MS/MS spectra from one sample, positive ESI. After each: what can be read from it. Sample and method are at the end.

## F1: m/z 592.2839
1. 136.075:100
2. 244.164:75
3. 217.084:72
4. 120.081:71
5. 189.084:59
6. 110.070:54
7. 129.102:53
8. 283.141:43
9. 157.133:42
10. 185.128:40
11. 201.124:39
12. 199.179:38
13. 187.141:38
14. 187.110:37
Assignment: Unassigned. tR 3.5 min.

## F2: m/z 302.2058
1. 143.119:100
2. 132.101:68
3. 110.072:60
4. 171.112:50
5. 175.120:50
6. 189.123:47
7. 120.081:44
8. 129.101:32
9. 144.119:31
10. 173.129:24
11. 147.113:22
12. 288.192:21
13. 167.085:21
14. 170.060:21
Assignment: Best ion formula, uncertain: C14H28N3O4+. A better scan would help confirm this. Estimated probability 0.72. tR 3.5 min.
Ranked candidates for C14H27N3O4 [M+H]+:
- Gly-Ile-Ile, CCC(C)C(NC(=O)C(NC(=O)CN)C(C)CC)C(=O)O: 10%
- Gly-Leu-Ile, CCC(C)C(NC(=O)C(CC(C)C)NC(=O)CN)C(=O)O: 8%
- Gly-Leu-Leu, CC(C)CC(NC(=O)C(CC(C)C)NC(=O)CN)C(=O)O: 7%
- Gly-Ile-Leu, CCC(C)C(NC(=O)CN)C(=O)NC(CC(C)C)C(=O)O: 6%
- Ala-Val-Ile, CCC(C)C(NC(=O)C(NC(=O)C(C)N)C(C)C)C(=O)O: 4%
- other: 65%
Annotated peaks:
- 110.072 C5H8N3+
- 132.101 C6H14NO2+
- 143.119 C7H15N2O+
- 147.113 C6H15N2O2+
- 171.112 C8H15N2O2+
- 173.129 C8H17N2O2+
- 189.123 C8H17N2O3+
- 288.192 C13H26N3O4+

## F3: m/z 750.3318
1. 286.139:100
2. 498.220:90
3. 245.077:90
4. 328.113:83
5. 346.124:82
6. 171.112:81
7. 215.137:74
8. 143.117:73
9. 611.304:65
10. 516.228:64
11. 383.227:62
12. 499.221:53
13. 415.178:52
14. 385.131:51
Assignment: Unassigned. tR 3.6 min.

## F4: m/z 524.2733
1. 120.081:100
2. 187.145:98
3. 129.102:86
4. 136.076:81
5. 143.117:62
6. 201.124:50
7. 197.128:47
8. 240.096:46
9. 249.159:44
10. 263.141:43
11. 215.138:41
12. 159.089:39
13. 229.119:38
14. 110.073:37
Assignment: Unknown. tR 3.6 min.

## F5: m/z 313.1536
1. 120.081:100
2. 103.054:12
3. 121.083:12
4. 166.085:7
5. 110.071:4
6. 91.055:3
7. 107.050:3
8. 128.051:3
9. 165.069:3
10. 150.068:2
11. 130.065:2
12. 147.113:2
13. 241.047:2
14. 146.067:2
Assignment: Likely Phe-Phe, NC(Cc1ccccc1)C(=O)NC(Cc1ccccc1)C(=O)O or a close isomer (C18H20N2O3, [M+H]+). Estimated probability 0.85. tR 3.7 min.
Ranked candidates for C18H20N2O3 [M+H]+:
- Phe-Phe, NC(Cc1ccccc1)C(=O)NC(Cc1ccccc1)C(=O)O: 85%
- other: 15%
Annotated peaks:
- 103.054 C8H7+
- 166.085 C9H12NO2+

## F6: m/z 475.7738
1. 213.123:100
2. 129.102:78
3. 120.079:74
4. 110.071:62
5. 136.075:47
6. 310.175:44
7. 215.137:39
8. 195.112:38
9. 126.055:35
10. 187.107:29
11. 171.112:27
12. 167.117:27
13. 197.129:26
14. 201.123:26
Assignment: No confident match or formula. tR 3.7 min.

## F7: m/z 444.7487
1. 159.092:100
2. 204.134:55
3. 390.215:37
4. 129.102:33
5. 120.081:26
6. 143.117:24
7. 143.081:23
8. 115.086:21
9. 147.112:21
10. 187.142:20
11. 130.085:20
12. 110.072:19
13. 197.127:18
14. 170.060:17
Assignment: Small ions: 115.086 C5H11N2O+. tR 3.7 min.

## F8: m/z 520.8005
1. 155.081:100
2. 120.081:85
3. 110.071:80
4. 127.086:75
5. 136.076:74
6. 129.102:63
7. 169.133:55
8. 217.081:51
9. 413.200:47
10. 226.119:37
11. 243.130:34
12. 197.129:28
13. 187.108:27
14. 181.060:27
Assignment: No confident match or formula. tR 3.8 min.

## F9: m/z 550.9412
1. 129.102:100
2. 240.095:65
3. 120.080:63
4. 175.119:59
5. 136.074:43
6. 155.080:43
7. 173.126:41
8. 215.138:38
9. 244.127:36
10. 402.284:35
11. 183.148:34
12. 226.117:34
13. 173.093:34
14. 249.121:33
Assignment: No annotation. tR 3.8 min.

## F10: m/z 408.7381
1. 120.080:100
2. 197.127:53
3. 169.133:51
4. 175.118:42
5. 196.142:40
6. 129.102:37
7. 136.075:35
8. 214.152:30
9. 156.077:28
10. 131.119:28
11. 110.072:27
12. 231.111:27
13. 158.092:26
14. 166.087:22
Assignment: Small ions: 131.119 C6H15N2O+. tR 3.8 min.

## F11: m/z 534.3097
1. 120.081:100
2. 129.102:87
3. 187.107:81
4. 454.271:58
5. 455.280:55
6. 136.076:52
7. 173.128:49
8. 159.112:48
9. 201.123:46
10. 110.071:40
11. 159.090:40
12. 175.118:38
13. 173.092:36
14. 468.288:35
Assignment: Unknown. tR 3.8 min.

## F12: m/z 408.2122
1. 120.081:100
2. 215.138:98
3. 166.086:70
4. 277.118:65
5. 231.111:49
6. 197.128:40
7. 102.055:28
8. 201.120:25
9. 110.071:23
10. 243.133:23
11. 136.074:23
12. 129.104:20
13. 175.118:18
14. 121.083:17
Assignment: Ion C20H30N3O6+, likely [M+H]+ of C20H29N3O6; structure open. Estimated probability 0.81. tR 3.9 min.
Ranked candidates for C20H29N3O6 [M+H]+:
- Glu-Ile-Phe, CCC(C)C(NC(=O)C(N)CCC(=O)O)C(=O)NC(Cc1ccccc1)C(=O)O: 20%
- Leu-Glu-Phe, CC(C)CC(N)C(=O)NC(CCC(=O)O)C(=O)NC(Cc1ccccc1)C(=O)O: 19%
- Glu-Leu-Phe, CC(C)CC(NC(=O)C(N)CCC(=O)O)C(=O)NC(Cc1ccccc1)C(=O)O: 11%
- Ile-Glu-Phe, CCC(C)C(N)C(=O)NC(CCC(=O)O)C(=O)NC(Cc1ccccc1)C(=O)O: 3%
- other: 47%
Annotated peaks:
- 102.055 C4H8NO2+
- 110.071 C5H8N3+
- 136.074 C8H10NO+
- 166.086 C9H12NO2+
- 197.128 C10H17N2O2+
- 215.138 C10H19N2O3+
- 231.111 C13H15N2O2+
- 243.133 C11H19N2O4+
- 277.118 C14H17N2O4+

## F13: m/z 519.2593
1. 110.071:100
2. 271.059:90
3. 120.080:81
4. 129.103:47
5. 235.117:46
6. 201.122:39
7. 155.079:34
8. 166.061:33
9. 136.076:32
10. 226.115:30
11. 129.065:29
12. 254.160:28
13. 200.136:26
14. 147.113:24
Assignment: Small ions: 136.076 C8H10NO+. Commonly read as 136.076 (tyrosine immonium), though other structures fit. tR 4.0 min.

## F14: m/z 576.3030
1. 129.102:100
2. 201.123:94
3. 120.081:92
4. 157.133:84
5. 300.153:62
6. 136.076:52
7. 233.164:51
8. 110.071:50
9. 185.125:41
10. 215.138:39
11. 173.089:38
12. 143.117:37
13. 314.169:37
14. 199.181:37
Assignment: Ion C25H46N5O8S+, likely [M+H]+ of C25H45N5O8S; structure open. A better scan would help confirm this. Estimated probability 0.87. tR 4.1 min.
Annotated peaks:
- 110.071 C5H8N3+
- 136.076 C8H10NO+
- 143.117 C7H15N2O+
- 157.133 C8H17N2O+
- 199.181 C11H23N2O+
- 201.123 C9H17N2O3+
- 215.138 C10H19N2O3+
- 233.164 C14H21N2O+

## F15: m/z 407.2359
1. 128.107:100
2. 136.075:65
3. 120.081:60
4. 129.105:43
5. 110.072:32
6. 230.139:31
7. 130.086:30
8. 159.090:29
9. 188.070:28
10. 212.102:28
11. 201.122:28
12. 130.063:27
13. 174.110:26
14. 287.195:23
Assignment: Not annotated. tR 4.1 min.

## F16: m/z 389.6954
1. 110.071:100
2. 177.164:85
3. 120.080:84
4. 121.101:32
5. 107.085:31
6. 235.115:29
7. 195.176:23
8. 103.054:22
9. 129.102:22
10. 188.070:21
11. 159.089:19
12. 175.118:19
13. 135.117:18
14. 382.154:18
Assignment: Small ions: 135.117 C10H15+, 121.101 C9H13+, 107.085 C8H11+. tR 4.1 min.

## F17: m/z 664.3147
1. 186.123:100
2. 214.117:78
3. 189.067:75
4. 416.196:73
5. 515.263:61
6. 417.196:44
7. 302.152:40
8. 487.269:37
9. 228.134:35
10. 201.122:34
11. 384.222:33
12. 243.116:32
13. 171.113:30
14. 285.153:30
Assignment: Best ion formula, uncertain: C27H50N7O8S2+. Estimated probability 0.55. tR 4.2 min.
Annotated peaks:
- 171.113 C8H15N2O2+
- 186.123 C8H16N3O2+
- 201.122 C9H17N2O3+
- 214.117 C9H16N3O3+
- 228.134 C10H18N3O3+

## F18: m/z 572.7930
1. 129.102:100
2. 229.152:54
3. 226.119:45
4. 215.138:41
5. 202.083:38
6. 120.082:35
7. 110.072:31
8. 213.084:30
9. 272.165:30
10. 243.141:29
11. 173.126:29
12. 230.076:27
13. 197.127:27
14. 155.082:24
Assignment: Unknown. tR 4.4 min.

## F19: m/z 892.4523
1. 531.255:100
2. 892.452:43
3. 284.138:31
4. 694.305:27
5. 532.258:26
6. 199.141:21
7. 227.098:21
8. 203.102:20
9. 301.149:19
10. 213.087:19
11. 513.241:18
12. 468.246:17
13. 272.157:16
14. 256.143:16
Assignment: Ion C44H62N9O11+, likely [M+H]+ of C44H61N9O11; structure open. Estimated probability 0.76. tR 4.4 min.
Ranked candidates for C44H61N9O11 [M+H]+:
- CC(C)C(N)C(=O)NC(C(=O)NC(Cc1ccc(O)cc1)C(=O)N1CCCC1C(=O)NC(Cc1c[nH]c2ccccc12)C(=O)NC(C(=O)NC(CCC(N)=O)C(=O)O)C(C)O)C(C)C: 44%
- CC(C)C(N)C(=O)NC(C(=O)NC(Cc1ccc(O)cc1)C(=O)N1CCCC1C(=O)NC(Cc1c[nH]c2ccccc12)C(=O)NC(C(=O)NC(CCC(=O)O)C(N)=O)C(C)O)C(C)C (in silico): 4%
- other: 52%
Annotated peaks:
- 256.143 C15H18N3O+
- 892.452 C44H62N9O11+ precursor

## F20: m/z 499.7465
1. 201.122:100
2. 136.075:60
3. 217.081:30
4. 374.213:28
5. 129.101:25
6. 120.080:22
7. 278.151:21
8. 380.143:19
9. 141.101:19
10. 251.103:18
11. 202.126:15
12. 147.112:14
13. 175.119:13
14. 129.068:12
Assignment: Unknown. tR 4.6 min.

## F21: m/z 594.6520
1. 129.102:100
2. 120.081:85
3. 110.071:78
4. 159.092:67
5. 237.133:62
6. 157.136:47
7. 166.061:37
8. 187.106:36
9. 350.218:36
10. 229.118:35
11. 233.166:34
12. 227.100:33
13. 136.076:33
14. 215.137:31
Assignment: Unassigned. tR 4.6 min.

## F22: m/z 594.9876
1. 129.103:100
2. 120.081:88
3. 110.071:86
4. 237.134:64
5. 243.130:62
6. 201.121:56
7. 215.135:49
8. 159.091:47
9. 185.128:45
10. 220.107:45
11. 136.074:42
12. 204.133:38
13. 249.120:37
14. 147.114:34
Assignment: Unknown. tR 4.7 min.

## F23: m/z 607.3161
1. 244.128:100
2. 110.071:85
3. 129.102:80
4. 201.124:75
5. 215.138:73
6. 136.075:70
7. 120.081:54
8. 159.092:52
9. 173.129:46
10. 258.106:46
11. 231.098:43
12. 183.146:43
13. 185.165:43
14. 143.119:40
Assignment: Unassigned. tR 4.7 min.

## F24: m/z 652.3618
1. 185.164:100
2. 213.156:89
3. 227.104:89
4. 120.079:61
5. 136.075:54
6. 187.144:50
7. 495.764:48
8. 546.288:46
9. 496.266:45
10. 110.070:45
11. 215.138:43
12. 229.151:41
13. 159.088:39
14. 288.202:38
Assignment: Not annotated. tR 4.8 min.

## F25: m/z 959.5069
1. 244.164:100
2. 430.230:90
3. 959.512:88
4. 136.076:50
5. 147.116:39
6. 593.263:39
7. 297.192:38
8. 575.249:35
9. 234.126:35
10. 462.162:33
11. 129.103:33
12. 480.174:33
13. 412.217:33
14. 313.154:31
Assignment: Small ions: 136.076 C8H10NO+. Commonly read as 136.076 (tyrosine immonium), though other structures fit. tR 4.8 min.

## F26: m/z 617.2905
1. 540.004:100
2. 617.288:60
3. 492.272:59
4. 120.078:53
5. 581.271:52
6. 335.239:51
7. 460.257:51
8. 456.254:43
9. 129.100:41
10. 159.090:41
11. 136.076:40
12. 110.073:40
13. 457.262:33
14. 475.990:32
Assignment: Precursor loses 2 H2O to 581.271. tR 5.4 min.

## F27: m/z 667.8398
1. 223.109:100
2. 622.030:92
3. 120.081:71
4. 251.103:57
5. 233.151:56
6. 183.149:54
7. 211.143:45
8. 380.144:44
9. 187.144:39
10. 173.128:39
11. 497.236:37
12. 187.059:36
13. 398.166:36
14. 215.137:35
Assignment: Unknown. tR 5.4 min.

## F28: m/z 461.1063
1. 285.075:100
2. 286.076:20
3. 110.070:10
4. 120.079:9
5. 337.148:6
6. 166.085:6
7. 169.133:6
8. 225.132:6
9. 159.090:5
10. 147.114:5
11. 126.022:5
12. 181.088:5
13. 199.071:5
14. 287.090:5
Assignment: Ion C22H21O11+, likely [M+H]+ of C22H20O11; structure open. Estimated probability 0.78. tR 5.4 min.
Ranked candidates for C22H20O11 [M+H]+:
- Cc1ccc(-c2cc(=O)c3c(O)cc(OC4OC(C(=O)O)C(O)C(O)C4O)cc3o2)cc1O: 4%
- Oroxyloside, COc1c(OC2OC(C(=O)O)C(O)C(O)C2O)cc2oc(-c3ccccc3)cc(=O)c2c1O: 4%
- Wogonoside, COc1c(OC2OC(C(=O)O)C(O)C(O)C2O)cc(O)c2c(=O)cc(-c3ccccc3)oc12: 3%
- other: 89%
Annotated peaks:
- 285.075 C16H13O5+
- 287.090 C16H15O5+

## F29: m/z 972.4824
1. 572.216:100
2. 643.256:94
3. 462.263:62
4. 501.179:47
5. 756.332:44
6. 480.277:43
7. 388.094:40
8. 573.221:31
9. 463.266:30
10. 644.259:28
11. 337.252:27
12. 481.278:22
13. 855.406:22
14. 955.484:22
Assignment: No confident match or formula. tR 5.5 min.

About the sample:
Organism: Mus musculus
Mass spectrometer: maXis
Preparation in this study: Aqueous and organic extraction fractions; LC-MS on a Bruker maXis QTOF.
Sample metadata: extract: aqueous
Title: Mouse dataset
